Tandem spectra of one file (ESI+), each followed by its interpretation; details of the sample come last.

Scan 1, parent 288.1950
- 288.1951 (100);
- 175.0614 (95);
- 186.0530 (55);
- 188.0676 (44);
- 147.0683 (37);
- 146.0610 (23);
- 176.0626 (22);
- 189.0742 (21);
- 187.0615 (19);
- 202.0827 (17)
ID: Ion formula C18H26NO2+; adduct and structure open. Retention 9.3 min.

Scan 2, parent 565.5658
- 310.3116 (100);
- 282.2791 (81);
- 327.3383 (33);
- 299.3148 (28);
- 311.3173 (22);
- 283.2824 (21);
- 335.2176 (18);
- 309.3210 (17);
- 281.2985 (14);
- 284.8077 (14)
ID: Best ion formula, uncertain: C36H73N2O2+. Retention 10.9 min.

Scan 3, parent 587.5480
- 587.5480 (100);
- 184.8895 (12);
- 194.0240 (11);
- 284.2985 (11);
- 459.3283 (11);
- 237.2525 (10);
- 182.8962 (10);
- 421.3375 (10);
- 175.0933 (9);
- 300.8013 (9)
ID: Best ion formula, uncertain: C36H72N2NaO2+. This ion alone may not settle the call. Retention 10.5 min.

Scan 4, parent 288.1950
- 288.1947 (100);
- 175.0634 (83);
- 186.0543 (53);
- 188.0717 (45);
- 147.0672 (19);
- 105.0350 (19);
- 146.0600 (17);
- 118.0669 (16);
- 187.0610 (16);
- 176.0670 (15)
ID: Ion formula C18H26NO2+; adduct and structure open. Retention 10.4 min.

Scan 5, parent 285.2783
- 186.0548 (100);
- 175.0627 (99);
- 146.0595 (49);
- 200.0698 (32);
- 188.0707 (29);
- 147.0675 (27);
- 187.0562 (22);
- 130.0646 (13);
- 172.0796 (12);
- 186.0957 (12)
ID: No annotation. Retention 9.7 min.

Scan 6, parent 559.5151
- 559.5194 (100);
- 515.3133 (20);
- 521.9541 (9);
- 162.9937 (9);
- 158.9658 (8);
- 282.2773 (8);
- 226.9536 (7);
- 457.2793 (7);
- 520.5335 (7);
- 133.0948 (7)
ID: Best ion formula, uncertain: C34H68N2NaO2+. This ion alone may not settle the call. Retention 10.5 min.

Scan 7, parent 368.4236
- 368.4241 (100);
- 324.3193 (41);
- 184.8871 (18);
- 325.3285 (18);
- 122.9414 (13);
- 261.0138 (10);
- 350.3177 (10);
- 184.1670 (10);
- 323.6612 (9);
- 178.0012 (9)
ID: Best ion formula, uncertain: C25H54N+. This scan alone may not settle the call. Some main peaks are unassigned, so the spectrum may be mixed. Retention 9.0 min.

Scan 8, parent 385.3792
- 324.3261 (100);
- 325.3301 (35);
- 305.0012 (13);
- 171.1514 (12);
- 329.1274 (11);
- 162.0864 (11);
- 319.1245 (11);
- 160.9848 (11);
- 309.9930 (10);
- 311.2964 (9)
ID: Best ion formula, uncertain: C23H49N2O2+. This scan alone may not settle the call. (p = 0.71). Retention 7.7 min.
Annotated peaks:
  m/z 324.3261 C21H42NO+ (loss of C2H7NO)

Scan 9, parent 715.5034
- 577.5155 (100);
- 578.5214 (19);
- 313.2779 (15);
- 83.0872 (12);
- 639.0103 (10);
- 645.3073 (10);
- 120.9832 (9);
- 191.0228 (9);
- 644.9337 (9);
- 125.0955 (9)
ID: Not annotated. Retention 8.2 min.

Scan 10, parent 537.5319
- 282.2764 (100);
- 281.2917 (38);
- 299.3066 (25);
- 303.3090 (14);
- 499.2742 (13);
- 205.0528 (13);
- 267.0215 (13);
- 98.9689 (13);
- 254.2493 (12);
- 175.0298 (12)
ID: Best ion formula, uncertain: C34H69N2O2+. This scan alone may not settle the call. Some main peaks are unassigned, so the spectrum may be mixed. Retention 10.4 min.

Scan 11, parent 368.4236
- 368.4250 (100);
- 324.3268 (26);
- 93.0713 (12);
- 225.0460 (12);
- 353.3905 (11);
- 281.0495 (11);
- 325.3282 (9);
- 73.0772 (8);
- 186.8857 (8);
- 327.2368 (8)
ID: Best ion formula, uncertain: C25H54N+. This scan alone may not settle the call. Retention 9.5 min.

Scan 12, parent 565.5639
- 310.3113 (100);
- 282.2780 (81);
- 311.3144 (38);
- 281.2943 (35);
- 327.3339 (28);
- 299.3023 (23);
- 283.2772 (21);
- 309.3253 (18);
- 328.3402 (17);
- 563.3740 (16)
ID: [M+H]+ of C36H72N2O2; a weak lead is N-[2-(hexadecanoylamino)ethyl]octadecanamide, CCCCCCCCCCCCCCCCCC(=O)NCCNC(=O)CCCCCCCCCCCCCCC or something close to it. This scan alone may not settle the call. (p = 0.69). Retention 10.3 min.
Annotated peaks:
  m/z 281.2943 C18H37N2+
  m/z 282.2780 C18H36NO+
  m/z 299.3023 C18H39N2O+
  m/z 309.3253 C20H41N2+
  m/z 310.3113 C20H40NO+
  m/z 327.3339 C20H43N2O+
Possible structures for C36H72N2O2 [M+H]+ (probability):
  N-[2-(hexadecanoylamino)ethyl]octadecanamide, CCCCCCCCCCCCCCCCCC(=O)NCCNC(=O)CCCCCCCCCCCCCCC: 0.69
  not listed: 0.31

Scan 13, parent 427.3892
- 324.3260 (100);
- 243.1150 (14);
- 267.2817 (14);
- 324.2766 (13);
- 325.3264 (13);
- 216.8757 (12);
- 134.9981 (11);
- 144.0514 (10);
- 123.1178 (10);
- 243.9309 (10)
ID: Ion C25H51N2O3+, likely [M+H]+ of C25H50N2O3; structure open. (p = 0.88). Retention 7.4 min.
Annotated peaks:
  m/z 123.1178 C9H15+
  m/z 324.3260 C21H42NO+
Possible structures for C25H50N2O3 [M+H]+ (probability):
  carboxymethyl-dimethyl-[3-(octadecanoylamino)propyl]azanium, CCCCCCCCCCCCCCCCCC(=O)NCCC[N+](C)(C)CC(=O)[O-]: 0.38
  CC(C)CCCCCCCCCCCCCCC(=O)NCCC[N+](C)(C)CC(=O)[O-]: 0.07
  not listed: 0.55

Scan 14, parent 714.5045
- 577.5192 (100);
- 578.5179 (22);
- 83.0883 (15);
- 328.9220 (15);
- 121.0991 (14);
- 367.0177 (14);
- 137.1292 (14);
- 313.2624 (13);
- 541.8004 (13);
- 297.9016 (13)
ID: Best ion formula, uncertain: C39H73NO8P+. This scan alone may not settle the call. Retention 9.3 min.

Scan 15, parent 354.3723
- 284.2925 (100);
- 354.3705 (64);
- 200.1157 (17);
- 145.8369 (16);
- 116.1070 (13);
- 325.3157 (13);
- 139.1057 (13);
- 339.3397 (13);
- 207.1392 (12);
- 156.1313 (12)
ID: Ion formula C23H48NO+; adduct and structure open. This scan alone may not settle the call. Retention 10.3 min.

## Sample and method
Instrument: maXis
Study design: Clinical bacterial isolates from cystic fibrosis patients were grown on Todd Hewitt agar and profiled by LC-MS. Runs include isolates of several species plus blanks and mixed controls.
Run type: blank
Data set: CF Strains Todd Hewitt Agar
